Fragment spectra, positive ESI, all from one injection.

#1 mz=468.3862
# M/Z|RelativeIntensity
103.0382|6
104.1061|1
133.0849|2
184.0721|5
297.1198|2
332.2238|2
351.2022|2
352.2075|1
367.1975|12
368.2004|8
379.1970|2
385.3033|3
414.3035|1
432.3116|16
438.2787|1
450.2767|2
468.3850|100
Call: Fragments with one fitting formula: 133.0849 C6H13O3+, 104.1061 C5H14NO+, 103.0382 C4H7O3+. Formula: undetermined. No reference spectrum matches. It comes off at 1026 s.

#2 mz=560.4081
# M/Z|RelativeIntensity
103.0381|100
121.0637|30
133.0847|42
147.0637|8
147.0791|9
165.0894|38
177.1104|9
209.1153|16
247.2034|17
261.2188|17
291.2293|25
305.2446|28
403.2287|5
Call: Ion formula probably C30H58NO8+. Estimated probability 0.59. It comes off at 987 s.
Candidates for C30H54O8 [M+NH4]+, with the chance of each: CCCCCCCCCCc1ccc(OCCOCCOCCOCCOCCOCCOCCO)cc1 (in silico), p=0.07 | CCCCCCCC(C)(C)c1ccc(OCCOCCOCCOCCOCCOCCOCCO)cc1 (in silico), p=0.03 | none of these, p=0.90
Peaks: m/z 403.2287 C20H35O8+ (loss of C10H23N) | m/z 305.2446 C20H33O2+ | m/z 291.2293 C19H31O2+ | m/z 261.2188 C18H29O+ | m/z 247.2034 C17H27O+ | m/z 209.1153 C12H17O3+ | m/z 165.0894 C10H13O2+ | m/z 147.0791 C10H11O+ | m/z 147.0637 C6H11O4+ | m/z 121.0637 C8H9O+ | m/z 103.0381 C4H7O3+

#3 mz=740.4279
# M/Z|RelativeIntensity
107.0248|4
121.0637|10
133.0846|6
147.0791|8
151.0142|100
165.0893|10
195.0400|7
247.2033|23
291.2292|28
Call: Fragments with one fitting formula: 133.0846 C6H13O3+, 121.0637 C8H9O+. Tentative formulas, best first: C35H67NO13P+ 0.38; C40H63NNaO10+ 0.13. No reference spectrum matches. It comes off at 983 s.

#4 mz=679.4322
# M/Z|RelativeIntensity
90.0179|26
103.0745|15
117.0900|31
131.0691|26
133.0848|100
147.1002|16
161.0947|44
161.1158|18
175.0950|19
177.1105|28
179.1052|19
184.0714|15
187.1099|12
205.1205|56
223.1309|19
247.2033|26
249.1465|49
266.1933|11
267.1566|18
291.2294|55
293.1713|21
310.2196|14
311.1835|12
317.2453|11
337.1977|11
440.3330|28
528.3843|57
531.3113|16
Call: Ion formula probably C33H63N2O12+. Estimated probability 0.56. It comes off at 999 s.
Peaks: m/z 531.3113 C27H47O10+ (loss of C6H16N2O2) | m/z 528.3843 C29H54NO7+ (loss of C4H9NO5) | m/z 440.3330 C25H46NO5+ | m/z 337.1977 C19H29O5+ | m/z 317.2453 C21H33O2+ | m/z 311.1835 C17H27O5+ | m/z 310.2196 C14H32NO6+ | m/z 293.1713 C17H25O4+ | m/z 291.2294 C19H31O2+ | m/z 267.1566 C15H23O4+ | m/z 266.1933 C12H28NO5+ | m/z 249.1465 C15H21O3+ | m/z 247.2033 C17H27O+ | m/z 223.1309 C13H19O3+ | m/z 205.1205 C13H17O2+ | m/z 187.1099 C13H15O+ | m/z 184.0714 C9H12O4+• | m/z 179.1052 C11H15O2+ | m/z 177.1105 C8H17O4+ | m/z 175.0950 C8H15O4+ | m/z 161.1158 C8H17O3+ | m/z 161.0947 C11H13O+ | m/z 147.1002 C7H15O3+ | m/z 133.0848 C6H13O3+ | m/z 131.0691 C6H11O3+ | m/z 117.0900 C6H13O2+ | m/z 103.0745 C5H11O2+ | m/z 90.0179 C2H4NO3+

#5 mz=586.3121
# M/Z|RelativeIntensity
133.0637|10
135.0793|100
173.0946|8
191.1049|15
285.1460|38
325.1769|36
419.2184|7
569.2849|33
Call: [M+NH4]+ of C36H40O6; a weak lead is CC(C)(c1ccc(O)cc1)c1ccc(OCC(O)COc2ccc(C(C)(C)c3ccc(OCC4CO4)cc3)cc2)cc1 or something close to it. Likely class: Benzene and substituted derivatives. Estimated probability 0.50. It comes off at 998 s.
Candidates for C36H40O6 [M+NH4]+, with the chance of each: CC(C)(c1ccc(O)cc1)c1ccc(OCC(O)COc2ccc(C(C)(C)c3ccc(OCC4CO4)cc3)cc2)cc1, p=0.22 | CC1(C)c2ccc(cc2)OCC(O)COc2ccc(cc2)C(C)(C)c2ccc(cc2)OCC(O)COc2ccc1cc2, p=0.22 | none of these, p=0.56
Peaks: m/z 569.2849 C36H41O6+ (loss of NH3) | m/z 419.2184 C27H31O4+ (loss of C9H13NO2) | m/z 325.1769 C21H25O3+ | m/z 285.1460 C18H21O3+ | m/z 191.1049 C12H15O2+ | m/z 173.0946 C12H13O+ | m/z 135.0793 C9H11O+ | m/z 133.0637 C9H9O+

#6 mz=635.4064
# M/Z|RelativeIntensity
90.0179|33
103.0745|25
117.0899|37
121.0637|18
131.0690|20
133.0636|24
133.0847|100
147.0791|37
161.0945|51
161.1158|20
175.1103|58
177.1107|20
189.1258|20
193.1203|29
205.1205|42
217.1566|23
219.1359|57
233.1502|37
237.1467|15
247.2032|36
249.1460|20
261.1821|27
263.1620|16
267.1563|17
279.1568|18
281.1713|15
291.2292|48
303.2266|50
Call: Fragments with one fitting formula: 161.1158 C8H17O3+, 133.0847 C6H13O3+, 131.0690 C6H11O3+, 121.0637 C8H9O+, 117.0899 C6H13O2+, 103.0745 C5H11O2+. Commonly read as 133.0847 (polyethylene glycol unit), though other structures fit. Formula: undetermined. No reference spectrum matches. It comes off at 1029 s.

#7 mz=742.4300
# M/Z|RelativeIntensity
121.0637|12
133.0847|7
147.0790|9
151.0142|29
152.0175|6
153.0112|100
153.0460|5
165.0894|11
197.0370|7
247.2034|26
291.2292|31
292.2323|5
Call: Fragments with one fitting formula: 133.0847 C6H13O3+, 121.0637 C8H9O+. Formula: undetermined. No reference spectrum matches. It comes off at 988 s.

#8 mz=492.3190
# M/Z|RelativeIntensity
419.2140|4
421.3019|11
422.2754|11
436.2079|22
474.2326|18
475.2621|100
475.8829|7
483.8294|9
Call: Ion formula probably C28H47NO4P+. Another ion of the same compound would help confirm this. Much of the strong signal is not assigned to this ion. It comes off at 1019 s.

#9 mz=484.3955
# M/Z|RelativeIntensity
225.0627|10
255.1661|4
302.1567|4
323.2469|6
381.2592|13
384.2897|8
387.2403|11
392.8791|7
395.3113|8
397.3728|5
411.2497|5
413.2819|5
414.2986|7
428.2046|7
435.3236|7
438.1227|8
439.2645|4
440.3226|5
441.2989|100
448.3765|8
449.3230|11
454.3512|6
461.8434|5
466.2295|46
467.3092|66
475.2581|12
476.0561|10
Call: Ion formula probably C28H54NO5+. This scan alone may not settle the call. Much of the strong signal is not assigned to this ion. It comes off at 993 s.

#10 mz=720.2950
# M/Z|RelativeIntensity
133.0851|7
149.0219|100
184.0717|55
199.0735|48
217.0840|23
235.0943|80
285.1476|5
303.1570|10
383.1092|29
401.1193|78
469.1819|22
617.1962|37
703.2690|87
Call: Losses from the precursor: NH3 to 703.2690. Fragments with one fitting formula: 133.0851 C6H13O3+. Tentative formulas, best first: C31H50N3O14S+ 0.21. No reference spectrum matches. It comes off at 1007 s.

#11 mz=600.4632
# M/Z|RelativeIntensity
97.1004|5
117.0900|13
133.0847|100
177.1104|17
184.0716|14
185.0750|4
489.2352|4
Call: [M+NH4]+ of C30H62O10; probably Polidocanol, CCCCCCCCCCCCOCCOCCOCCOCCOCCOCCOCCOCCOCCO or a near isomer. Likely class: Organooxygen compounds. Estimated probability 0.89. It comes off at 991 s.
Candidates for C30H62O10 [M+NH4]+, with the chance of each: Polidocanol, CCCCCCCCCCCCOCCOCCOCCOCCOCCOCCOCCOCCOCCO, p=0.89 | none of these, p=0.11
Peaks: m/z 184.0716 C9H12O4+• | m/z 177.1104 C8H17O4+ | m/z 133.0847 C6H13O3+ | m/z 117.0900 C6H13O2+ | m/z 97.1004 C7H13+

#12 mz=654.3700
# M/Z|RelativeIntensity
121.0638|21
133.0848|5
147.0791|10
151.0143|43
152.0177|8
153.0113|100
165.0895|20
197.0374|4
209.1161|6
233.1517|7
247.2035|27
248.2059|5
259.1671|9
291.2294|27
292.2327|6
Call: Fragments with one fitting formula: 133.0848 C6H13O3+, 121.0638 C8H9O+. Formula: undetermined. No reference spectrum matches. It comes off at 1029 s.

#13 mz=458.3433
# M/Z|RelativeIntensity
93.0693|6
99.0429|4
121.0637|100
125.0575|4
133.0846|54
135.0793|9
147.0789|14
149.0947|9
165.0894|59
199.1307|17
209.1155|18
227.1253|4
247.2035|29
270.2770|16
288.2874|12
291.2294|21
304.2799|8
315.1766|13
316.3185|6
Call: [M+NH4]+ of C25H44O6; a weak lead is CCCCCCC(C)(C)c1ccc(OCCOCCOCCOCCOCCO)cc1 or something close to it. Estimated probability 0.52. It comes off at 1008 s.
Candidates for C25H44O6 [M+NH4]+, with the chance of each: CCCCCCC(C)(C)c1ccc(OCCOCCOCCOCCOCCO)cc1, p=0.31 | CCCCCCCCCc1ccc(OCCOCCOCCOCCOCCO)cc1, p=0.11 | CCCCCC(C)(CC)c1ccc(OCCOCCOCCOCCOCCO)cc1, p=0.04 | CCC(C)CCC(CC)c1ccc(OCCOCCOCCOCCOCCO)cc1, p=0.04 | none of these, p=0.50
Peaks: m/z 316.3185 C19H42NO2+ (loss of C6H6O4) | m/z 315.1766 C16H27O6+ (loss of C9H21N) | m/z 288.2874 C17H38NO2+ (loss of C8H10O4) | m/z 270.2770 C17H36NO+ (loss of C8H12O5) | m/z 247.2035 C17H27O+ | m/z 227.1253 C12H19O4+ | m/z 209.1155 C12H17O3+ | m/z 199.1307 C11H19O3+ | m/z 165.0894 C10H13O2+ | m/z 149.0947 C10H13O+ | m/z 147.0789 C10H11O+ | m/z 135.0793 C9H11O+ | m/z 121.0637 C8H9O+ | m/z 99.0429 C5H7O2+ | m/z 93.0693 C7H9+

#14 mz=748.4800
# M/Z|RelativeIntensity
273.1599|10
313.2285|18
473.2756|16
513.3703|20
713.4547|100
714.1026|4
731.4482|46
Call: Ion formula probably C38H70NO13+. This scan alone may not settle the call. Much of the strong signal is not assigned to this ion. It comes off at 980 s.

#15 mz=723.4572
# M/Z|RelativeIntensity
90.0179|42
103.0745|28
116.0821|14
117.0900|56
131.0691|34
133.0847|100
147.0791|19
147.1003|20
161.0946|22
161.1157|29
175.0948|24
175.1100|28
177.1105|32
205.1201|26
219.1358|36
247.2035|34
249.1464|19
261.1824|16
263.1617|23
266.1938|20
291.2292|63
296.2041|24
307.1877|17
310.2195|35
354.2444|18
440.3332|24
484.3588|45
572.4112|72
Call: Fragments with one fitting formula: 161.1157 C8H17O3+, 147.1003 C7H15O3+, 133.0847 C6H13O3+, 131.0691 C6H11O3+, 117.0900 C6H13O2+, 103.0745 C5H11O2+. Commonly read as 133.0847 (polyethylene glycol unit), though other structures fit. Tentative formulas, best first: C35H67N2O13+ 0.35. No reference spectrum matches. It comes off at 990 s.

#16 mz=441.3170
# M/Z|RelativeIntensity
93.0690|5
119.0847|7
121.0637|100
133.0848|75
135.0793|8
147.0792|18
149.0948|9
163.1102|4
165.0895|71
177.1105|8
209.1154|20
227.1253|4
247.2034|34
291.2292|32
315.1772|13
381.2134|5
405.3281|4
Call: [M+H]+ of C25H44O6; a weak lead is CCCCCCCCCc1ccc(OCCOCCOCCOCCOCCO)cc1 or something close to it. Likely class: Phenol ethers. Estimated probability 0.52. It comes off at 992 s.
Candidates for C25H44O6 [M+H]+, with the chance of each: CCCCCCCCCc1ccc(OCCOCCOCCOCCOCCO)cc1, p=0.11 | CCCCCCC(C)(C)c1ccc(OCCOCCOCCOCCOCCO)cc1, p=0.09 | CCC(C)CCC(CC)c1ccc(OCCOCCOCCOCCOCCO)cc1, p=0.04 | none of these, p=0.76
Peaks: m/z 315.1772 C16H27O6+ (loss of C9H18) | m/z 291.2292 C19H31O2+ (loss of C6H14O4) | m/z 247.2034 C17H27O+ (loss of C8H18O5) | m/z 227.1253 C12H19O4+ | m/z 209.1154 C12H17O3+ | m/z 165.0895 C10H13O2+ | m/z 163.1102 C11H15O+ | m/z 149.0948 C10H13O+ | m/z 147.0792 C10H11O+ | m/z 135.0793 C9H11O+ | m/z 121.0637 C8H9O+ | m/z 119.0847 C9H11+ | m/z 93.0690 C7H9+

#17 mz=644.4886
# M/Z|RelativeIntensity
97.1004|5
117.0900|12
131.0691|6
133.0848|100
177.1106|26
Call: [M+NH4]+ of C32H66O11; a weak lead is CCCCCCCCCCCCOCCOCCOCCOCCOCCOCCOCCOCCOCCOCCO or something close to it. Likely class: Organooxygen compounds. Estimated probability 0.70. It comes off at 982 s.
Candidates for C32H66O11 [M+NH4]+, with the chance of each: CCCCCCCCCCCCOCCOCCOCCOCCOCCOCCOCCOCCOCCOCCO, p=0.70 | none of these, p=0.30
Peaks: m/z 177.1106 C8H17O4+ | m/z 133.0848 C6H13O3+ | m/z 131.0691 C6H11O3+ | m/z 117.0900 C6H13O2+ | m/z 97.1004 C7H13+

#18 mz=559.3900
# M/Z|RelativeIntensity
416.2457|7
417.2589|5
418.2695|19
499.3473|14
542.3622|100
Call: Formula: undetermined. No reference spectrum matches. It comes off at 998 s.

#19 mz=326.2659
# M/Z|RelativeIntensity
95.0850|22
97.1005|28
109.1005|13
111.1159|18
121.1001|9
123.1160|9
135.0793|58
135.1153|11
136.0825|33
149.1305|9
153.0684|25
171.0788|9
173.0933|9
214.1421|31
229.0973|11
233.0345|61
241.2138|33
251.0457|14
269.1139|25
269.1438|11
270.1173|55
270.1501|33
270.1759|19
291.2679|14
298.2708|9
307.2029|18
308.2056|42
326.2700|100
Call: Losses from the precursor: CO to 298.2708. Fragments with one fitting formula: 135.1153 C10H15+, 123.1160 C9H15+, 121.1001 C9H13+, 111.1159 C8H15+, 109.1005 C8H13+, 97.1005 C7H13+, 95.0850 C7H11+. Formula: undetermined. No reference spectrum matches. It comes off at 1020 s.

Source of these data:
Organism: Homo sapiens
Acquired on: LTQ Orbitrap Velos
Preparation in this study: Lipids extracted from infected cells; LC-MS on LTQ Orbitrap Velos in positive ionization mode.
Sample metadata: method: lipidomics, positive ionization, LTQ Orbitrap Velos; treatment: icSARS-CoV delta ORF6 mutant infection; time: 48 h post-infection; strain: 2B4; material: cells; dose: MOI 5
Project: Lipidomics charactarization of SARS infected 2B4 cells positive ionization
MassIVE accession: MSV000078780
